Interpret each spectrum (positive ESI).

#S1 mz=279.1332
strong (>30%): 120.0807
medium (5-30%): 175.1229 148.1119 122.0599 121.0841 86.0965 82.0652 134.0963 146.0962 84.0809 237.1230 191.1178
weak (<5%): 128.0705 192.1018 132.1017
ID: Best ion formula, uncertain: C14H19N2O4+. tR 121 s.
Assigned peaks: m/z 237.1230 C12H17N2O3+ (C2H2O lost); m/z 192.1018 C11H14NO2+ (C3H5NO2 lost); m/z 191.1178 C11H15N2O+ (C3H4O3 lost); m/z 175.1229 C11H15N2+ (C3H4O4 lost); m/z 148.1119 C10H14N+ (C4H5NO4 lost); m/z 146.0962 C10H12N+ (C4H7NO4 lost); m/z 134.0963 C9H12N+ (C5H7NO4 lost); m/z 132.1017 C6H14NO2+ (C8H5NO2 lost); m/z 128.0705 C6H10NO2+ (C8H9NO2 lost); m/z 122.0599 C7H8NO+ (C7H11NO3 lost); m/z 120.0807 C8H10N+ (C6H9NO4 lost); m/z 86.0965 C5H12N+ (C9H7NO4 lost); m/z 84.0809 C5H10N+ (C9H9NO4 lost); m/z 82.0652 C5H8N+ (C9H11NO4 lost)

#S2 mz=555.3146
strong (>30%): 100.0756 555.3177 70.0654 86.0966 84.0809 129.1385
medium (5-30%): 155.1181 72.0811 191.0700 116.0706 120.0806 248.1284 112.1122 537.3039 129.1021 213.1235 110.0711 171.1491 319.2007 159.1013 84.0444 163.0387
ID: C30H43N4O6+; most likely C30H42N4O6 as [M+H]+. No structure assigned. This scan alone may not settle the call. tR 120 s.
Assigned peaks: m/z 555.3177 precursor; m/z 537.3039 C30H41N4O5+ (H2O lost); m/z 319.2007 C18H27N2O3+; m/z 248.1284 C14H18NO3+; m/z 213.1235 C10H17N2O3+; m/z 191.0700 C11H11O3+; m/z 171.1491 C9H19N2O+; m/z 163.0387 C9H7O3+; m/z 159.1013 C8H15O3+; m/z 155.1181 C8H15N2O+; m/z 129.1385 C7H17N2+; m/z 129.1021 C6H13N2O+; m/z 120.0806 C8H10N+; m/z 116.0706 C5H10NO2+; m/z 112.1122 C7H14N+; m/z 110.0711 C5H8N3+; m/z 100.0756 C5H10NO+; m/z 86.0966 C5H12N+; m/z 84.0809 C5H10N+; m/z 84.0444 C4H6NO+; m/z 72.0811 C4H10N+; m/z 70.0654 C4H8N+

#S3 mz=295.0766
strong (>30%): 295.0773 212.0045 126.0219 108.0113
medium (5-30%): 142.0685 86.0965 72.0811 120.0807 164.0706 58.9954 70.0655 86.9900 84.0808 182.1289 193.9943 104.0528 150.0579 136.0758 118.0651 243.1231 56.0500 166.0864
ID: C10H19N2O4S2+; most likely C10H18N2O4S2 as [M+H]+. No structure assigned. Class: Carboxylic acids and derivatives. tR 119 s.
Candidates for C10H18N2O4S2 [M+H]+, with the chance of each: CCC(C)C1=NC(C(=O)NCCS(=O)(=O)O)CS1, p=0.48; none of these, p=0.52
Assigned peaks: m/z 295.0773 precursor; m/z 212.0045 C5H10NO4S2+ (C5H9N lost); m/z 193.9943 C5H8NO3S2+ (C5H11NO lost); m/z 166.0864 C9H12NO2+ (CH7NO2S2 lost); m/z 164.0706 C9H10NO2+ (CH9NO2S2 lost); m/z 150.0579 C5H12NO2S+ (C5H7NO2S lost); m/z 142.0685 C7H12NS+ (C3H7NO4S lost); m/z 136.0758 C8H10NO+ (C2H9NO3S2 lost); m/z 126.0219 C2H8NO3S+ (C8H11NOS lost); m/z 120.0807 C8H10N+ (C2H9NO4S2 lost); m/z 118.0651 C8H8N+ (C2H11NO4S2 lost); m/z 108.0113 C2H6NO2S+ (C8H13NO2S lost); m/z 104.0528 C4H10NS+ (C6H9NO4S lost); m/z 86.9900 C3H3OS+; m/z 86.0965 C5H12N+; m/z 84.0808 C5H10N+; m/z 72.0811 C4H10N+; m/z 70.0655 C4H8N+; m/z 58.9954 C2H3S+; m/z 56.0500 C3H6N+

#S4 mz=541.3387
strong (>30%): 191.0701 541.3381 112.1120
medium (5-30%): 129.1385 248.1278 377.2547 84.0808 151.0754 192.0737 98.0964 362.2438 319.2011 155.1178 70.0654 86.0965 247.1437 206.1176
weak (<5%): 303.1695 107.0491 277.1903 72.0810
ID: C30H45N4O5+; most likely C30H44N4O5 as [M+H]+. No structure assigned. tR 122 s.
Assigned peaks: m/z 541.3381 precursor; m/z 377.2547 C20H33N4O3+ (C10H12O2 lost); m/z 362.2438 C20H32N3O3+ (C10H13NO2 lost); m/z 319.2011 C18H27N2O3+; m/z 303.1695 C17H23N2O3+; m/z 277.1903 C16H25N2O2+; m/z 248.1278 C14H18NO3+; m/z 247.1437 C14H19N2O2+; m/z 206.1176 C12H16NO2+; m/z 191.0701 C11H11O3+; m/z 155.1178 C8H15N2O+; m/z 151.0754 C9H11O2+; m/z 129.1385 C7H17N2+; m/z 112.1120 C7H14N+; m/z 107.0491 C7H7O+; m/z 98.0964 C6H12N+; m/z 86.0965 C5H12N+; m/z 84.0808 C5H10N+; m/z 72.0810 C4H10N+; m/z 70.0654 C4H8N+

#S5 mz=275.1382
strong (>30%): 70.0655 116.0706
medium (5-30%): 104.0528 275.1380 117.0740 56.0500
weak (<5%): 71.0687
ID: Best ion formula, uncertain: C15H19N2O3+. tR 115 s.
Candidates for C15H18N2O3 [M+H]+, with the chance of each: O=C(O)C1Cc2ccccc2CN1C(=O)C1CCCN1, p=0.09; O=C(NC1(C(=O)O)Cc2ccccc2C1)C1CCCN1 (in silico), p=0.04; none of these, p=0.87
Assigned peaks: m/z 275.1380 precursor; m/z 116.0706 C5H10NO2+ (C10H9NO lost); m/z 70.0655 C4H8N+; m/z 56.0500 C3H6N+

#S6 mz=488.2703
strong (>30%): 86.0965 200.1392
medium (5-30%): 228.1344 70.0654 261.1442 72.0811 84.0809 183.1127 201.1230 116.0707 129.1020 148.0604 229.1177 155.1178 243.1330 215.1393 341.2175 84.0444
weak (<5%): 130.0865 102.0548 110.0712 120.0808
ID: C21H38N5O8+; most likely C21H37N5O8 as [M+H]+. No structure assigned. tR 121 s.
Assigned peaks: m/z 261.1442 C11H21N2O5+; m/z 243.1330 C11H19N2O4+; m/z 229.1177 C10H17N2O4+; m/z 228.1344 C10H18N3O3+; m/z 215.1393 C10H19N2O3+; m/z 201.1230 C9H17N2O3+; m/z 200.1392 C9H18N3O2+; m/z 183.1127 C9H15N2O2+; m/z 155.1178 C8H15N2O+; m/z 148.0604 C5H10NO4+; m/z 130.0865 C6H12NO2+; m/z 129.1020 C6H13N2O+; m/z 120.0808 C8H10N+; m/z 116.0707 C5H10NO2+; m/z 110.0712 C5H8N3+; m/z 102.0548 C4H8NO2+; m/z 86.0965 C5H12N+; m/z 84.0809 C5H10N+; m/z 84.0444 C4H6NO+; m/z 72.0811 C4H10N+; m/z 70.0654 C4H8N+

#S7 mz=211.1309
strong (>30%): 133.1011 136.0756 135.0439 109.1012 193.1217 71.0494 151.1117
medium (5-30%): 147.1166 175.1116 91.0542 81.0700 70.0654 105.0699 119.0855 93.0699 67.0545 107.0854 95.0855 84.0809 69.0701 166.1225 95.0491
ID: By mass alone: 147.1166 C11H15+, 133.1011 C10H13+, 119.0855 C9H11+, 107.0854 C8H11+, 95.0855 C7H11+, 93.0699 C7H9+, 91.0542 C7H7+, 71.0494 C4H7O+, 69.0701 C5H9+. Commonly read as 91.0542 (benzyl or tropylium), though other structures fit. tR 121 s.

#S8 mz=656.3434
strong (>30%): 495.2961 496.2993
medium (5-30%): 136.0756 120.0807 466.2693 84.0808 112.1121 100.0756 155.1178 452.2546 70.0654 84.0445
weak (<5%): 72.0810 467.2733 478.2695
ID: By mass alone: 120.0807 C8H10N+, 112.1121 C7H14N+, 84.0808 C5H10N+, 84.0445 C4H6NO+, 70.0654 C4H8N+. Commonly read as 120.0807 (phenylalanine immonium), though other structures fit. tR 119 s.

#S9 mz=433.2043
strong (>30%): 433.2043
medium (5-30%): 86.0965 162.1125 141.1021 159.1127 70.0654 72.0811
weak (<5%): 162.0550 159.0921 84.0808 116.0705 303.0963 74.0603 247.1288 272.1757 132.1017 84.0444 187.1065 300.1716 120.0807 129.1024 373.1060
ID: By mass alone: 129.1024 C6H13N2O+, 120.0807 C8H10N+, 116.0705 C5H10NO2+, 86.0965 C5H12N+, 84.0808 C5H10N+, 84.0444 C4H6NO+, 74.0603 C3H8NO+, 72.0811 C4H10N+, 70.0654 C4H8N+. Commonly read as 86.0965 (leucine or isoleucine immonium), 84.0808 (lysine or pipecolate immonium), 70.0654 (proline immonium), though other structures fit. tR 118 s.

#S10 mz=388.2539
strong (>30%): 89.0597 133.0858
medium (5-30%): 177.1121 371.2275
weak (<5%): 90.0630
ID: [M+NH4]+ of C16H34O9, probably Octaethylene glycol, OCCOCCOCCOCCOCCOCCOCCOCCO. Class: Organooxygen compounds. tR 119 s.
Candidates for C16H34O9 [M+NH4]+, with the chance of each: Octaethylene glycol, OCCOCCOCCOCCOCCOCCOCCOCCO, p=0.89; none of these, p=0.11
Assigned peaks: m/z 371.2275 C16H35O9+ (NH3 lost); m/z 177.1121 C8H17O4+ from *CCOCCOCCOCCO; m/z 133.0858 C6H13O3+ from *CCOCCOCCO; m/z 89.0597 C4H9O2+ from *CCOCCO

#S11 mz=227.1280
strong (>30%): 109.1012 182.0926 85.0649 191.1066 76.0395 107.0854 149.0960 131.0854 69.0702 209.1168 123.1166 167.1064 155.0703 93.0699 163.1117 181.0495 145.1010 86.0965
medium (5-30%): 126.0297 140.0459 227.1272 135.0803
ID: Losses from the precursor: H2O to 209.1168, 2 H2O to 191.1066, C2H4O2 to 167.1064, CH2O2 + H2O to 163.1117. By mass alone: 123.1166 C9H15+, 109.1012 C8H13+, 107.0854 C8H11+, 93.0699 C7H9+, 86.0965 C5H12N+, 85.0649 C5H9O+, 76.0395 C2H6NO2+, 69.0702 C5H9+. Commonly read as 86.0965 (leucine or isoleucine immonium), though other structures fit. tR 119 s.

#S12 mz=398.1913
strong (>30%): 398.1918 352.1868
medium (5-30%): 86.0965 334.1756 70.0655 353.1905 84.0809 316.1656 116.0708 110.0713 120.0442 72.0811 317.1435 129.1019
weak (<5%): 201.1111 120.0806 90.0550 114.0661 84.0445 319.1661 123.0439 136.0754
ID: Best ion formula, uncertain: C18H28N3O7+. tR 110 s.
Assigned peaks: m/z 398.1918 precursor; m/z 352.1868 C17H26N3O5+ (CH2O2 lost); m/z 334.1756 C17H24N3O4+ (CH2O2 + H2O lost); m/z 319.1661 C17H23N2O4+ (CH5NO3 lost); m/z 316.1656 C17H22N3O3+ (CH6O4 lost); m/z 201.1111 C10H17O4+ (C8H11N3O3 lost); m/z 136.0754 C8H10NO+; m/z 129.1019 C6H13N2O+; m/z 123.0439 C7H7O2+; m/z 120.0806 C8H10N+; m/z 120.0442 C7H6NO+; m/z 116.0708 C5H10NO2+; m/z 114.0661 C4H8N3O+; m/z 110.0713 C5H8N3+; m/z 90.0550 C3H8NO2+; m/z 86.0965 C5H12N+; m/z 84.0809 C5H10N+; m/z 84.0445 C4H6NO+; m/z 72.0811 C4H10N+; m/z 70.0655 C4H8N+

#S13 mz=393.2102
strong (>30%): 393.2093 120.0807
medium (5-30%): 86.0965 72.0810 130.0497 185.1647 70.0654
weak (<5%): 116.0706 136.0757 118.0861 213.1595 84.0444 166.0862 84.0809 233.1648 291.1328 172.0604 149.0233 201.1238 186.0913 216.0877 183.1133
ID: Best ion formula, uncertain: C17H30N4NaO5+. This spectrum alone may not be enough to confirm it. tR 120 s.
Assigned peaks: m/z 393.2093 precursor; m/z 233.1648 C14H21N2O+ (C3H9N2NaO4 lost); m/z 216.0877 C9H14NO5+ (C8H16N3Na lost); m/z 213.1595 C11H21N2O2+ (C6H9N2NaO3 lost); m/z 186.0913 C12H12NO+; m/z 185.1647 C10H21N2O+; m/z 172.0604 C7H10NO4+; m/z 166.0862 C9H12NO2+; m/z 149.0233 C8H5O3+; m/z 136.0757 C8H10NO+; m/z 130.0497 C5H8NO3+; m/z 120.0807 C8H10N+; m/z 118.0861 C5H12NO2+; m/z 116.0706 C5H10NO2+; m/z 86.0965 C5H12N+; m/z 84.0809 C5H10N+; m/z 84.0444 C4H6NO+; m/z 72.0810 C4H10N+; m/z 70.0654 C4H8N+

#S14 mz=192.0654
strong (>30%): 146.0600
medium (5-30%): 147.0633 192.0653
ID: [M+H]+ of C10H9NO3; best candidate, uncertain: 5-hydroxyindole-3-acetic acid, O=C(O)Cc1c[nH]c2ccc(O)cc12. tR 116 s.
Candidates for C10H9NO3 [M+H]+, with the chance of each: 5-hydroxyindole-3-acetic acid, O=C(O)Cc1c[nH]c2ccc(O)cc12, p=0.52; (2-oxo-2,3-dihydro-1H-indol-3-yl)acetic acid, O=C(O)CC1C(O)=Nc2ccccc21, p=0.04; none of these, p=0.44
Assigned peaks: m/z 192.0653 precursor; m/z 146.0600 C9H8NO+ (CH2O2 lost)

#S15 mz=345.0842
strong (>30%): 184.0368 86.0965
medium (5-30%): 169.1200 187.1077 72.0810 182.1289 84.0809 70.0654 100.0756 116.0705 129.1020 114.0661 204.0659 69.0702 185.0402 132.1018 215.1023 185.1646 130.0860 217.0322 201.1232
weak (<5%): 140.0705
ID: The ion is C18H14N2NaO4+. Another ion of the same compound would help confirm this. tR 119 s.

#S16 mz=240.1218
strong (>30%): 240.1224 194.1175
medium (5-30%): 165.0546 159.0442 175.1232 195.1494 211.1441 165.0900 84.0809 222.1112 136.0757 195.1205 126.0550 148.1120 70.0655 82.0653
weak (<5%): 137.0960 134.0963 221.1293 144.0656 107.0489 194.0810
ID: Ranked ion formulas (unconfirmed): C12H18NO4+, score 0.81. If right, neutral C12H17NO4, [M+H]+. Under C12H18NO4+: peaks explained: 222.1112 C12H16NO3+, 194.1175 C11H16NO2+, 194.0810 C10H12NO3+, 165.0900 C10H13O2+, 165.0546 C9H9O3+, 159.0442 C10H7O2+, 148.1120 C10H14N+, 144.0656 C6H10NO3+, 137.0960 C9H13O+, 136.0757 C8H10NO+, 134.0963 C9H12N+, 126.0550 C6H8NO2+, 107.0489 C7H7O+, 84.0809 C5H10N+, 82.0653 C5H8N+, 70.0655 C4H8N+. Losses from the precursor: H2O to 222.1112, CH2O2 to 194.1175, C2H5NO2 to 165.0900. tR 115 s.

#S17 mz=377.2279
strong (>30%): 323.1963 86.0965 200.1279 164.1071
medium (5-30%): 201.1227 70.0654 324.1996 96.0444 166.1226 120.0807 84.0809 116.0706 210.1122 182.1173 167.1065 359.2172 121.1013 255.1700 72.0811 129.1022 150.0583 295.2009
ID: C17H33N2O7+; most likely C17H32N2O7 as [M+H]+. No structure assigned. tR 114 s.
Assigned peaks: m/z 359.2172 C17H31N2O6+ (H2O lost); m/z 323.1963 C17H27N2O4+ (3 H2O lost); m/z 295.2009 C16H27N2O3+ (CH6O4 lost); m/z 255.1700 C13H23N2O3+ (C4H10O4 lost); m/z 201.1227 C9H17N2O3+ (C8H16O4 lost); m/z 200.1279 C10H18NO3+ (C7H15NO4 lost); m/z 182.1173 C10H16NO2+ (C7H17NO5 lost); m/z 167.1065 C10H15O2+; m/z 166.1226 C10H16NO+; m/z 164.1071 C10H14NO+; m/z 129.1022 C6H13N2O+; m/z 121.1013 C9H13+; m/z 120.0807 C8H10N+; m/z 116.0706 C5H10NO2+; m/z 96.0444 C5H6NO+; m/z 86.0965 C5H12N+; m/z 84.0809 C5H10N+; m/z 72.0811 C4H10N+; m/z 70.0654 C4H8N+

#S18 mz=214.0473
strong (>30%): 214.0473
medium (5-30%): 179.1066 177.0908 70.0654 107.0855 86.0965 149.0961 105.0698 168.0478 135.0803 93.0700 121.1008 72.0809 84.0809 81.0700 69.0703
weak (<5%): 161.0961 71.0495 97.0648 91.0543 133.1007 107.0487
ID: Best ion formula, uncertain: C10H9NNaO3+. This scan alone may not settle the call. tR 121 s.

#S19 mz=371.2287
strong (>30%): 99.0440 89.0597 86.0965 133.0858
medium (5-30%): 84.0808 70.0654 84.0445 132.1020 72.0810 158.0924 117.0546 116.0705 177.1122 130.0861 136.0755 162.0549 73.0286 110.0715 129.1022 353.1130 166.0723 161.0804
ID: Ranked ion formulas (unconfirmed): C17H31N4O5+, score 0.43. By mass alone: 132.1020 C6H14NO2+, 117.0546 C5H9O3+, 116.0705 C5H10NO2+, 89.0597 C4H9O2+, 86.0965 C5H12N+, 84.0808 C5H10N+, 84.0445 C4H6NO+, 73.0286 C3H5O2+, 72.0810 C4H10N+, 70.0654 C4H8N+. Commonly read as 89.0597 (polyethylene glycol unit), 86.0965 (leucine or isoleucine immonium), 84.0808 (lysine or pipecolate immonium), though other structures fit. tR 121 s.

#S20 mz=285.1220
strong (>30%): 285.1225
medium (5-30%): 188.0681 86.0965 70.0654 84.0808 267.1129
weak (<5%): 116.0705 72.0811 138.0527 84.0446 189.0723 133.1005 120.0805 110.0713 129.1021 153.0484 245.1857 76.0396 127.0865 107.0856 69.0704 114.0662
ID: The ion is C16H17N2O3+. This scan alone may not settle the call. tR 115 s.

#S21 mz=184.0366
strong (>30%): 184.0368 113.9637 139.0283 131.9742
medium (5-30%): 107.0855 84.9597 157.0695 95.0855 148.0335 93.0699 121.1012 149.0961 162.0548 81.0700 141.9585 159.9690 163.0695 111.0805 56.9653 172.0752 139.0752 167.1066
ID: Reads as inorganic or metal-containing ion. This scan alone may not settle the call. tR 118 s.

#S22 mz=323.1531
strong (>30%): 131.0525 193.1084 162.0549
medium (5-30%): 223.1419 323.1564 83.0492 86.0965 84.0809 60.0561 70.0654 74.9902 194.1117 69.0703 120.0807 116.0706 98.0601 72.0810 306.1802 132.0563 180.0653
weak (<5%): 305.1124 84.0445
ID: Ranked ion formulas (unconfirmed): C15H23N4O2S+, score 0.14. By mass alone: 120.0807 C8H10N+, 116.0706 C5H10NO2+, 98.0601 C5H8NO+, 86.0965 C5H12N+, 84.0809 C5H10N+, 83.0492 C5H7O+, 72.0810 C4H10N+, 70.0654 C4H8N+, 69.0703 C5H9+. tR 115 s.

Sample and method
Organism: Mus musculus
Instrument: Q Exactive
Study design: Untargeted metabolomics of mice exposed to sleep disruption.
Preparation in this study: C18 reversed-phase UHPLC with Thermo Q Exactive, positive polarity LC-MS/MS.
Strain: C57BL/6N
Method: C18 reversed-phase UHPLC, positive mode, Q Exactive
Treatment: sleep disruption (group not specified)
Title: ONR MouseStudy
